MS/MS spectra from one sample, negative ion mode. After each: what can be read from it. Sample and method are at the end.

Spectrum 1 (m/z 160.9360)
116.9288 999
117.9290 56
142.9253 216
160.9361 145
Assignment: Reads as inorganic or metal-containing ion. Observed at 118 s. Energy setting: 40.

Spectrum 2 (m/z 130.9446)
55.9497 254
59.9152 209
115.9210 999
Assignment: Reads as inorganic or metal-containing ion. A better scan would help confirm this. Observed at 112 s. Energy setting: 40.

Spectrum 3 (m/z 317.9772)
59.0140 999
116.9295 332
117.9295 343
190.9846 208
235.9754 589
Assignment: Reads as inorganic or metal-containing ion. Observed at 120 s. Energy setting: 40.

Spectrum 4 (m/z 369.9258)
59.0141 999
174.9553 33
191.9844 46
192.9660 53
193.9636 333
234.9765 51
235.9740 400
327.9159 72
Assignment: Reads as inorganic or metal-containing ion. Observed at 118 s. Energy setting: 40.

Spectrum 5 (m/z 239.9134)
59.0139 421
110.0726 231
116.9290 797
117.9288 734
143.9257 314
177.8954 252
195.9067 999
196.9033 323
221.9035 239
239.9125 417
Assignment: Reads as inorganic or metal-containing ion. Observed at 119 s. Energy setting: 40.

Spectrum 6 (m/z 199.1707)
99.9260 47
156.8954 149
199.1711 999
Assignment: Ion formula probably C12H23O2-. A better scan would help confirm this. Observed at 114 s. Energy setting: 40.

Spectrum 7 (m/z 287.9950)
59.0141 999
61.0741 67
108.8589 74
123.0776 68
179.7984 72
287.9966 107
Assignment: Formula candidates: C8H8N3O5P2- (49% of fragment height). Observed at 119 s. Energy setting: 40.

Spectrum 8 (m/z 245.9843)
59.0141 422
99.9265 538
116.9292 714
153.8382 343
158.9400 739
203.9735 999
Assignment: Reads as inorganic or metal-containing ion. Observed at 118 s. Energy setting: 40.

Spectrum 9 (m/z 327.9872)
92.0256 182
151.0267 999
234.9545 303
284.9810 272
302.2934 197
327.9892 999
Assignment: Losses from the precursor: HNCO to 284.9810. Observed at 112 s. Energy setting: 40.

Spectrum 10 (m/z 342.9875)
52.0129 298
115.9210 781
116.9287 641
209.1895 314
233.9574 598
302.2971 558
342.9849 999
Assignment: Reads as inorganic or metal-containing ion. Observed at 120 s. Energy setting: 40.

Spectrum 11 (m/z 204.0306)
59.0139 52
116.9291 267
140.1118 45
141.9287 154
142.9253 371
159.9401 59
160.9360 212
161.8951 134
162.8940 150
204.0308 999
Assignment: Reads as inorganic or metal-containing ion. Observed at 118 s. Energy setting: 40.

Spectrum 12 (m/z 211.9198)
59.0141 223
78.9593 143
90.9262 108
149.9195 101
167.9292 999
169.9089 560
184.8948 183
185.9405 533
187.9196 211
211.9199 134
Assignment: Reads as inorganic or metal-containing ion. Observed at 116 s. Energy setting: 40.

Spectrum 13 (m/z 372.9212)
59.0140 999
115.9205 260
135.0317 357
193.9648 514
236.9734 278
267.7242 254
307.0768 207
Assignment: Not annotated. Observed at 120 s. Energy setting: 40.

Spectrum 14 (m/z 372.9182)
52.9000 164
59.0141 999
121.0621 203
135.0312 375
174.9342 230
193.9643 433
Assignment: Unknown. Observed at 117 s. Energy setting: 40.

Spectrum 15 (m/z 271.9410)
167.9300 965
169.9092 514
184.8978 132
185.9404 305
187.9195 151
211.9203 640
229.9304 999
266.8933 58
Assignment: Reads as inorganic or metal-containing ion. Observed at 115 s. Energy setting: 40.

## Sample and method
Organism: Mus musculus
MS platform: Thermo Q Exactive HF hybrid Orbitrap
Preparation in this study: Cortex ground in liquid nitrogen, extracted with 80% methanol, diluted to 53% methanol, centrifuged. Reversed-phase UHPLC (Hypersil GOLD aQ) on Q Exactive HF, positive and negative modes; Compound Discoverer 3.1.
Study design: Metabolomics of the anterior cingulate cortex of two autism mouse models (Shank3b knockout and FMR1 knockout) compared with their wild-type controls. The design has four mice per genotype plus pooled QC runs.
Strain: C57 (wild-type control for Shank3b)
Material: anterior cingulate cortex
Genotype: wild type
Sample: chromatography: Reversed phase; Thermo Hypersil GOLD aQ (100 x 2.1mm,1.9um)
Study: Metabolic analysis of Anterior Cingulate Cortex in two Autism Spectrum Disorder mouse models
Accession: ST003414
